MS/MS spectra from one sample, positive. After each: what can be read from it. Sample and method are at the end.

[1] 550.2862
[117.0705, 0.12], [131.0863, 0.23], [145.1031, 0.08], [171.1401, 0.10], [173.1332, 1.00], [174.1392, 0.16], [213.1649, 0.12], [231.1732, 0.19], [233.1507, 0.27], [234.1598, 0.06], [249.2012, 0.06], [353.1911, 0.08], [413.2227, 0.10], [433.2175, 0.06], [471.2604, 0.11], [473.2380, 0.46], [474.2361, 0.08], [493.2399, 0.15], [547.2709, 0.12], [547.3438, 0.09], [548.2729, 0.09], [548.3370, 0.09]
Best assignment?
Best ion formula, uncertain: C25H44NO12+. This scan alone may not settle the call. Estimated probability 0.77. Elutes at 5.3 min.
Assigned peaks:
117.0705: C9H9+
173.1332: C13H17+
231.1732: C16H23O+
471.2604: C24H39O9+
473.2380: C23H37O10+

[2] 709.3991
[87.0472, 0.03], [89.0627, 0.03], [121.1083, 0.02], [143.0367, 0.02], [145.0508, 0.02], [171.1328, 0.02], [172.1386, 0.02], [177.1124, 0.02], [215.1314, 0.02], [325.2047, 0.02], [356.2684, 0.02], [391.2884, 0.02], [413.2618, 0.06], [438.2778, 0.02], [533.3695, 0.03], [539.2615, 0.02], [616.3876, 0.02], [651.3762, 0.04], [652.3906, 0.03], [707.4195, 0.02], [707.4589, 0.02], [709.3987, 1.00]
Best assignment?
Best ion formula, uncertain: C32H62NaO15+. This ion alone may not settle the call. Elutes at 5.3 min.

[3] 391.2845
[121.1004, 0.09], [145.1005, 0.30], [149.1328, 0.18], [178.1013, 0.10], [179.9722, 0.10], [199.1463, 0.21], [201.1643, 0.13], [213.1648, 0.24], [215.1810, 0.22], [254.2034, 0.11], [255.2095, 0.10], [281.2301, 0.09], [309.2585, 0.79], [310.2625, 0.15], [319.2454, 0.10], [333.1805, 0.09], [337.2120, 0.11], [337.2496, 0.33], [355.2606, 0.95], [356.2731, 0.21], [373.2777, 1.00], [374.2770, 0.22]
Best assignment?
Ion formula C24H39O4+; adduct and structure open. This scan alone may not settle the call. Elutes at 5.3 min.

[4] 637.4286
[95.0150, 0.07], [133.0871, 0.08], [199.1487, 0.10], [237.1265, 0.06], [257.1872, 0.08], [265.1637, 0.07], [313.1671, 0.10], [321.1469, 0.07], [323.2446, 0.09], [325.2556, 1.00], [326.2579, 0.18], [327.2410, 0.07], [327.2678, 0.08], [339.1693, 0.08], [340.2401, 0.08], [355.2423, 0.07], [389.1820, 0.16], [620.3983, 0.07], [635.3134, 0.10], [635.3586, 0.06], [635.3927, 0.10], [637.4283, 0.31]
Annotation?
Best ion formula, uncertain: C36H61O9+. This scan alone may not settle the call. Elutes at 5.3 min.

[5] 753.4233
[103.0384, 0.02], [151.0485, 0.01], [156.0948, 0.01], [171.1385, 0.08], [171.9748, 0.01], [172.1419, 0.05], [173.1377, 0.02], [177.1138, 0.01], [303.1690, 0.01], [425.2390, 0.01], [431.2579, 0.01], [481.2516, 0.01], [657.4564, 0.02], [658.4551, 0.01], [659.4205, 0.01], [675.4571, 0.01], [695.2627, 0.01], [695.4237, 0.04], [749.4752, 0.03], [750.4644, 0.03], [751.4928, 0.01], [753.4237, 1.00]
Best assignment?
Fragments with one fitting formula: 171.1385 C10H19O2+, 103.0384 C4H7O3+. No confident formula. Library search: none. Elutes at 5.3 min.

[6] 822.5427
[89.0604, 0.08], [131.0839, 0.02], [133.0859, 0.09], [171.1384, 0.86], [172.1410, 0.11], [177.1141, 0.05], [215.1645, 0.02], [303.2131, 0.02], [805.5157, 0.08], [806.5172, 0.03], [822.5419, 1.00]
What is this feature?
[M+NH4]+ of C38H76O17, probably CCCCCCCC(=O)OCCOCCOCCOCCOCCOCCOCCOCCOCCOCCOCCOCCOCCOCCOCCO. Class: Fatty Acyls. Estimated probability 0.72. Elutes at 5.3 min.
Assigned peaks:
89.0604: C4H9O2+
171.1384: C10H19O2+
805.5157: C38H77O17+
822.5419: C38H80NO17+ (precursor)
Ranked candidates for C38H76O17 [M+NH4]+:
CCCCCCCC(=O)OCCOCCOCCOCCOCCOCCOCCOCCOCCOCCOCCOCCOCCOCCOCCO (72%)
CCCCC(CC)C(=O)OCCOCCOCCOCCOCCOCCOCCOCCOCCOCCOCCOCCOCCOCCOCCO (4%)
other (24%)

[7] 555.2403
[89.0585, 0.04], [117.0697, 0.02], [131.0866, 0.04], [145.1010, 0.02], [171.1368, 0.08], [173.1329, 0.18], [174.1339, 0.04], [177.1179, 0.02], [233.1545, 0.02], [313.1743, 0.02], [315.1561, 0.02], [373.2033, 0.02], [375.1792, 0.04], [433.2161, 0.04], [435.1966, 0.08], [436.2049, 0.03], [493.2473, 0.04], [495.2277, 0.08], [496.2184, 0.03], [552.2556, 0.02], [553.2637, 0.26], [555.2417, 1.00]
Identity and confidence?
Best ion formula, uncertain: C25H40NaO12+. This scan alone may not settle the call. Elutes at 5.3 min.

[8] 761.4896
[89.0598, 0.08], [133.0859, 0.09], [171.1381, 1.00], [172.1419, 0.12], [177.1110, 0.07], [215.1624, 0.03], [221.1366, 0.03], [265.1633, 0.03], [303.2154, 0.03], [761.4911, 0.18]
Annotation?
[M+H]+ of C36H72O16; best candidate, uncertain: CCCCCCCC(=O)OCCOCCOCCOCCOCCOCCOCCOCCOCCOCCOCCOCCOCCOCCO. Estimated probability 0.70. Elutes at 5.3 min.
Assigned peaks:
89.0598: C4H9O2+
171.1381: C10H19O2+
761.4911: C36H73O16+ (precursor)
Ranked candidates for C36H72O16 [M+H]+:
CCCCCCCC(=O)OCCOCCOCCOCCOCCOCCOCCOCCOCCOCCOCCOCCOCCOCCO (70%)
CCCCC(CC)C(=O)OCCOCCOCCOCCOCCOCCOCCOCCOCCOCCOCCOCCOCCOCCO (6%)
other (24%)

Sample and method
Species: Homo sapiens
Mass spectrometer: maXis impact HD
Material: stool (fecal swab)
Extract: 90% ethanol-water
Method: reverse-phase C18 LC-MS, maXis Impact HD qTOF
Study: American Gut Phase 1 - Metabolomics
Accession: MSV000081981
